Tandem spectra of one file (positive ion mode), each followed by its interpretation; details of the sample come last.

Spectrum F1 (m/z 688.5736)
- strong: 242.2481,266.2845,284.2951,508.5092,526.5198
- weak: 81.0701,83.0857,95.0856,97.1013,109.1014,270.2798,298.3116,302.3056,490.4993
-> Tentatively the lipid HexCer 33:0;O2 (C39H77NO8, [M+H]+). (p = 0.60). RT 584 s.
Annotated peaks: 81.0701 C6H9+; 95.0856 C7H11+; 242.2481 C15H32NO+; 266.2845 C18H36N+; 284.2951 C18H38NO+; 302.3056 C18H40NO2+; 490.4993 C33H64NO+; 508.5092 C33H66NO2+; 526.5198 C33H68NO3+

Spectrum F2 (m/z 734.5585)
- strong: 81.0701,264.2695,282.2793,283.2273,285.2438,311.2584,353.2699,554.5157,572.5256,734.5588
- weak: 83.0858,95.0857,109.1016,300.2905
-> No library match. Ranked ion formulas (unconfirmed): C43H76NO8+ (score 0.64, explains 100%). Top candidate: [M+H]+ of C43H75NO8. Under C43H76NO8+: fragment formulas: 572.5256 C34H70NO5+, 554.5157 C34H68NO4+, 353.2699 C21H37O4+, 311.2584 C19H35O3+, 300.2905 C18H38NO2+, 285.2438 C17H33O3+, 283.2273 C17H31O3+, 282.2793 C18H36NO+, 264.2695 C18H34N+, 109.1016 C8H13+, 95.0857 C7H11+, 83.0858 C6H11+, 81.0701 C6H9+. RT 559 s.

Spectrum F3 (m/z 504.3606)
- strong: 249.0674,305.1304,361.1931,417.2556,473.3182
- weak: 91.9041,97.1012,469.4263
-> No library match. Ranked ion formulas (unconfirmed): C30H51NO3P+ (score 0.24, explains 91%). Precursor loses CH5N to 473.3182. RT 544 s.

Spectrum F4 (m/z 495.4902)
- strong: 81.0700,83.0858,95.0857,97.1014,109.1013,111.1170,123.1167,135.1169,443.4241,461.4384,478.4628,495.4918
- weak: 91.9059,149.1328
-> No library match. Ranked ion formulas (unconfirmed): C31H63N2O2+ (score 0.90, explains 78%). Top candidate: [M+H]+ of C31H62N2O2. Under C31H63N2O2+: fragments: 478.4628 C31H60NO2+, 149.1328 C11H17+, 135.1169 C10H15+, 123.1167 C9H15+, 111.1170 C8H15+, 109.1013 C8H13+, 97.1014 C7H13+, 95.0857 C7H11+, 83.0858 C6H11+, 81.0700 C6H9+. Precursor loses NH3 to 478.4628. RT 577 s.

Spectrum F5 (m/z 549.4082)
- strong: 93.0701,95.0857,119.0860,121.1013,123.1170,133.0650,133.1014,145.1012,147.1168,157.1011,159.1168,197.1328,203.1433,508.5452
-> Ion C40H53O+, likely [M+H]+ of C40H52O; structure open. Likely class: Prenol lipids. (p = 0.73). RT 583 s.
Annotated peaks: 93.0701 C7H9+; 95.0857 C7H11+; 119.0860 C9H11+; 121.1013 C9H13+; 123.1170 C9H15+; 133.0650 C9H9O+; 133.1014 C10H13+; 145.1012 C11H13+; 147.1168 C11H15+; 157.1011 C12H13+; 159.1168 C12H15+; 197.1328 C15H17+; 203.1433 C14H19O+

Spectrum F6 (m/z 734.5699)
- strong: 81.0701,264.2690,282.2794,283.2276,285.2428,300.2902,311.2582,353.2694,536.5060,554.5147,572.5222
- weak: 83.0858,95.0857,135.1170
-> Best ion formula, uncertain: C40H81NO8P+. (p = 0.87). RT 558 s.
Annotated peaks: 81.0701 C6H9+; 83.0858 C6H11+; 95.0857 C7H11+; 135.1170 C10H15+; 264.2690 C18H34N+; 282.2794 C18H36NO+; 283.2276 C17H31O3+; 285.2428 C17H33O3+; 300.2902 C18H38NO2+; 311.2582 C19H35O3+; 353.2694 C21H37O4+; 536.5060 C34H66NO3+; 554.5147 C34H68NO4+

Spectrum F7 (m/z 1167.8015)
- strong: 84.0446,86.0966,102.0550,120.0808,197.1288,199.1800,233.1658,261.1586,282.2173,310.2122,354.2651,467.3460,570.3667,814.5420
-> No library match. No formula scored well. By mass alone: 120.0808 C8H10N+, 102.0550 C4H8NO2+, 86.0966 C5H12N+, 84.0446 C4H6NO+. Often a marker: 120.0808 (phenylalanine immonium), 86.0966 (leucine or isoleucine immonium), 84.0446 (glutamate or glutamine fragment); isomers are possible. RT 549 s.

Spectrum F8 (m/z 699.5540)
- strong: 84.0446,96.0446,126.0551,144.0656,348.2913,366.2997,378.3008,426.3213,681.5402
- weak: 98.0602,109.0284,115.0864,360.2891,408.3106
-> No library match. Ranked ion formulas (unconfirmed): C39H75N2O8+ (score 0.45, explains 97%). By mass alone: 144.0656 C6H10NO3+, 126.0551 C6H8NO2+, 115.0864 C5H11N2O+, 109.0284 C6H5O2+, 98.0602 C5H8NO+, 96.0446 C5H6NO+, 84.0446 C4H6NO+. Often a marker: 84.0446 (glutamate or glutamine fragment); isomers are possible. RT 518 s.

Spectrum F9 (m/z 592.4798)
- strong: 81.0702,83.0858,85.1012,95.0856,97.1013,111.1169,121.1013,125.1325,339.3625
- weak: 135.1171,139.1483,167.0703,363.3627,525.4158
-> Best ion formula, uncertain: C33H62N5O4+. (p = 0.51). RT 553 s.
Annotated peaks: 81.0702 C6H9+; 83.0858 C6H11+; 85.1012 C6H13+; 95.0856 C7H11+; 97.1013 C7H13+; 111.1169 C8H15+; 121.1013 C9H13+; 125.1325 C9H17+; 135.1171 C10H15+; 139.1483 C10H19+; 167.0703 C9H11O3+; 339.3625 C23H47O+; 363.3627 C25H47O+; 525.4158 C32H53N4O2+ loss of CH9NO2

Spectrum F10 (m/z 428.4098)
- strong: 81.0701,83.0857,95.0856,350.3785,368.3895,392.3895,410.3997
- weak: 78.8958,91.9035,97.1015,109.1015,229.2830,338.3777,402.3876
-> Likely the lipid Cer 26:0;O2 (C26H53NO3, [M+H]+). (p = 0.82). RT 548 s.
Annotated peaks: 81.0701 C6H9+; 83.0857 C6H11+; 95.0856 C7H11+; 97.1015 C7H13+; 109.1015 C8H13+; 338.3777 C23H48N+ loss of C3H6O3; 350.3785 C24H48N+ loss of C2H6O3; 368.3895 C24H50NO+ loss of C2H4O2; 392.3895 C26H50NO+ loss of 2 H2O; 410.3997 C26H52NO2+ loss of H2O

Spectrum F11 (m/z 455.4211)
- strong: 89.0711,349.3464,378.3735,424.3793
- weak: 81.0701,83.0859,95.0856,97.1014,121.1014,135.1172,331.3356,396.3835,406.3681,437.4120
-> Ion C27H55N2O3+, likely [M+H]+ of C27H54N2O3; structure open. (p = 0.86). RT 556 s.
Annotated peaks: 83.0859 C6H11+; 89.0711 C3H9N2O+; 97.1014 C7H13+; 349.3464 C24H45O+; 378.3735 C25H48NO+ loss of C2H7NO2; 396.3835 C25H50NO2+ loss of C2H5NO; 406.3681 C26H48NO2+ loss of CH7NO; 424.3793 C26H50NO3+ loss of CH5N

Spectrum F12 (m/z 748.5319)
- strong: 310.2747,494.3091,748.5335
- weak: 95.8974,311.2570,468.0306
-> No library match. Ranked ion formulas (unconfirmed): C41H75NNaO9+ (score 0.14, explains 88%). RT 582 s.

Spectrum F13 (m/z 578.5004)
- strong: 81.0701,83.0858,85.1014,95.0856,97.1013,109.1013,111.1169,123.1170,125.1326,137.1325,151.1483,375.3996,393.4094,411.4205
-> Best ion formula, uncertain: C32H68NO7+. (p = 0.55). RT 581 s.
Annotated peaks: 81.0701 C6H9+; 83.0858 C6H11+; 85.1014 C6H13+; 95.0856 C7H11+; 97.1013 C7H13+; 109.1013 C8H13+; 111.1169 C8H15+; 123.1170 C9H15+; 125.1326 C9H17+; 137.1325 C10H17+; 151.1483 C11H19+; 411.4205 C27H55O2+

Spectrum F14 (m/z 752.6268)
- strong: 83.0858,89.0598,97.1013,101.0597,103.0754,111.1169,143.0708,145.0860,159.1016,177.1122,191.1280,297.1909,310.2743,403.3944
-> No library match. Ranked ion formulas (unconfirmed): C41H86NO10+ (score 0.14, explains 96%). By mass alone: 159.1016 C8H15O3+, 145.0860 C7H13O3+, 143.0708 C7H11O3+, 111.1169 C8H15+, 103.0754 C5H11O2+, 101.0597 C5H9O2+, 97.1013 C7H13+, 89.0598 C4H9O2+, 83.0858 C6H11+. Often a marker: 89.0598 (polyethylene glycol unit); isomers are possible. RT 589 s.

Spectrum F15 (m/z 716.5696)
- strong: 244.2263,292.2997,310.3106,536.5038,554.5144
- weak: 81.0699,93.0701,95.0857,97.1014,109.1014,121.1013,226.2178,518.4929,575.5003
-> Best ion formula, uncertain: C40H78NO9+. (p = 0.79). RT 533 s.
Annotated peaks: 81.0699 C6H9+; 95.0857 C7H11+; 97.1014 C7H13+; 244.2263 C14H30NO2+; 292.2997 C20H38N+; 310.3106 C20H40NO+; 518.4929 C34H64NO2+; 536.5038 C34H66NO3+; 554.5144 C34H68NO4+

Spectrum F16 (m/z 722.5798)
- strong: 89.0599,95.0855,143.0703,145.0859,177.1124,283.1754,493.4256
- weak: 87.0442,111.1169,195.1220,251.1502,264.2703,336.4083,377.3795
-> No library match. No formula scored well. By mass alone: 145.0859 C7H13O3+, 143.0703 C7H11O3+, 111.1169 C8H15+, 95.0855 C7H11+, 89.0599 C4H9O2+, 87.0442 C4H7O2+. Often a marker: 89.0599 (polyethylene glycol unit); isomers are possible. RT 517 s.

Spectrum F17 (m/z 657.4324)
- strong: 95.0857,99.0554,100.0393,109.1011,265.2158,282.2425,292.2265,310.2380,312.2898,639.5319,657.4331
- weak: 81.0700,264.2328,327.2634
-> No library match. No formula scored well. By mass alone: 109.1011 C8H13+, 100.0393 C4H6NO2+, 99.0554 C4H7N2O+, 95.0857 C7H11+, 81.0700 C6H9+. RT 565 s.

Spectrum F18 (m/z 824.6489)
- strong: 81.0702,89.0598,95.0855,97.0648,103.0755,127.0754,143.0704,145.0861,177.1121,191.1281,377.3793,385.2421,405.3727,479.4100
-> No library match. No formula scored well. By mass alone: 145.0861 C7H13O3+, 143.0704 C7H11O3+, 127.0754 C7H11O2+, 103.0755 C5H11O2+, 97.0648 C6H9O+, 95.0855 C7H11+, 89.0598 C4H9O2+, 81.0702 C6H9+. Often a marker: 89.0598 (polyethylene glycol unit); isomers are possible. RT 566 s.

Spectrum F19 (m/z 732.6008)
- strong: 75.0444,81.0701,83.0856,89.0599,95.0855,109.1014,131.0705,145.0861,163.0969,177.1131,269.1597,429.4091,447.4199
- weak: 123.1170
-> Best ion formula, uncertain: C41H82NO9+. This scan alone may not settle the call. (p = 0.58). RT 581 s.
Annotated peaks: 75.0444 C3H7O2+; 81.0701 C6H9+; 83.0856 C6H11+; 95.0855 C7H11+; 109.1014 C8H13+; 123.1170 C9H15+; 131.0705 C6H11O3+; 145.0861 C7H13O3+; 163.0969 C7H15O4+; 269.1597 C11H25O7+

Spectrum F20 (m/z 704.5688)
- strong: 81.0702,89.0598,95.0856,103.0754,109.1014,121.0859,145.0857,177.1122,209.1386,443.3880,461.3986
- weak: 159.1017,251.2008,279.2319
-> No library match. No formula scored well. By mass alone: 159.1017 C8H15O3+, 145.0857 C7H13O3+, 121.0859 C5H13O3+, 109.1014 C8H13+, 103.0754 C5H11O2+, 95.0856 C7H11+, 89.0598 C4H9O2+, 81.0702 C6H9+. Often a marker: 89.0598 (polyethylene glycol unit); isomers are possible. RT 553 s.

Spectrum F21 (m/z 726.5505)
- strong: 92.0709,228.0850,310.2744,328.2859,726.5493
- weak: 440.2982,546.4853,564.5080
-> Best ion formula, uncertain: C41H76NO9+. (p = 0.57). RT 581 s.
Annotated peaks: 92.0709 C3H10NO2+; 310.2744 C19H36NO2+; 328.2859 C19H38NO3+; 726.5493 precursor

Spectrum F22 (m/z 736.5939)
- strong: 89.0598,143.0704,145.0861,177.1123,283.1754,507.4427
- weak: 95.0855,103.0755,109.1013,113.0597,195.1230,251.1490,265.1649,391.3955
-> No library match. Ranked ion formulas (unconfirmed): C40H82NO10+ (score 0.79, explains 88%). Under C40H82NO10+: assigned ions: 283.1754 C12H27O7+, 265.1649 C12H25O6+, 251.1490 C11H23O6+, 195.1230 C8H19O5+, 145.0861 C7H13O3+, 143.0704 C7H11O3+, 113.0597 C6H9O2+, 109.1013 C8H13+, 103.0755 C5H11O2+, 95.0855 C7H11+. RT 546 s.

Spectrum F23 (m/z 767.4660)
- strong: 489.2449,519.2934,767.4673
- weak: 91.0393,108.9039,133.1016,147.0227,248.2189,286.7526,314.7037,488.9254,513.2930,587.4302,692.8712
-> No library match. No formula scored well. By mass alone: 133.1016 C10H13+, 91.0393 C3H7O3+. RT 527 s.

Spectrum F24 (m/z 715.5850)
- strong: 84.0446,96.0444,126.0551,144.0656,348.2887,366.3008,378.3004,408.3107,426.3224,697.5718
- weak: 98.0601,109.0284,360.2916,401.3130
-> Best ion formula, uncertain: C40H79N2O8+. Another ion of the same compound would help confirm this. (p = 0.76). RT 572 s.
Annotated peaks: 84.0446 C4H6NO+; 96.0444 C5H6NO+; 98.0601 C5H8NO+; 109.0284 C6H5O2+; 126.0551 C6H8NO2+; 144.0656 C6H10NO3+; 348.2887 C22H38NO2+; 366.3008 C22H40NO3+; 378.3004 C23H40NO3+; 426.3224 C24H44NO5+; 697.5718 C40H77N2O7+ loss of H2O

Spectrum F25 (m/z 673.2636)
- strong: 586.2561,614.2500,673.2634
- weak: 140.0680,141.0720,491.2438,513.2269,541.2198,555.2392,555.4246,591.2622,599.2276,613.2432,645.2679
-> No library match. No formula scored well. Precursor loses C2H4O2 to 613.2432, C5H8O4 to 541.2198. RT 516 s.

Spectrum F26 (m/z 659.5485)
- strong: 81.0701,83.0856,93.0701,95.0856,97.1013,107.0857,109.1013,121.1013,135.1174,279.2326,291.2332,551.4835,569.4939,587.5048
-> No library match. Ranked ion formulas (unconfirmed): C37H76N2O5P+ (score 0.60, explains 100%); C38H75O8+ (score 0.24, explains 94%). Top candidate: [M+H]+ of C37H75N2O5P. Under C37H76N2O5P+: assigned ions: 291.2332 C19H31O2+, 279.2326 C18H31O2+, 135.1174 C10H15+, 121.1013 C9H13+, 109.1013 C8H13+, 107.0857 C8H11+, 97.1013 C7H13+, 95.0856 C7H11+, 93.0701 C7H9+, 83.0856 C6H11+, 81.0701 C6H9+. RT 552 s.

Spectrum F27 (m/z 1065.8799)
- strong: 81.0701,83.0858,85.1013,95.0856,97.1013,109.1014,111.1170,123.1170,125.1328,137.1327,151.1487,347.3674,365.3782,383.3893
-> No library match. No formula scored well. By mass alone: 151.1487 C11H19+, 137.1327 C10H17+, 125.1328 C9H17+, 123.1170 C9H15+, 111.1170 C8H15+, 109.1014 C8H13+, 97.1013 C7H13+, 95.0856 C7H11+, 85.1013 C6H13+, 83.0858 C6H11+, 81.0701 C6H9+. RT 512 s.

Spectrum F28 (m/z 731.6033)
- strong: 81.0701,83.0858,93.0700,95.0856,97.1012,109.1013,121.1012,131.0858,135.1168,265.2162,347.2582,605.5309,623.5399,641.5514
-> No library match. No formula scored well. By mass alone: 135.1168 C10H15+, 131.0858 C10H11+, 121.1012 C9H13+, 109.1013 C8H13+, 97.1012 C7H13+, 95.0856 C7H11+, 93.0700 C7H9+, 83.0858 C6H11+, 81.0701 C6H9+. RT 569 s.

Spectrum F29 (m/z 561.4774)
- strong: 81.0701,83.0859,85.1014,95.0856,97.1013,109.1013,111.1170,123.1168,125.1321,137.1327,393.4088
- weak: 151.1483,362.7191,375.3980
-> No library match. Ranked ion formulas (unconfirmed): C38H61N2O+ (score 0.28, explains 84%). By mass alone: 151.1483 C11H19+, 137.1327 C10H17+, 125.1321 C9H17+, 123.1168 C9H15+, 111.1170 C8H15+, 109.1013 C8H13+, 97.1013 C7H13+, 95.0856 C7H11+, 85.1014 C6H13+, 83.0859 C6H11+, 81.0701 C6H9+. RT 581 s.

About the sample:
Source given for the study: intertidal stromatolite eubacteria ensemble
Instrument: Q Exactive
Preparation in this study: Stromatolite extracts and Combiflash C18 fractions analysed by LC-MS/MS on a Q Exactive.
Sample: setting: intertidal pool
Project: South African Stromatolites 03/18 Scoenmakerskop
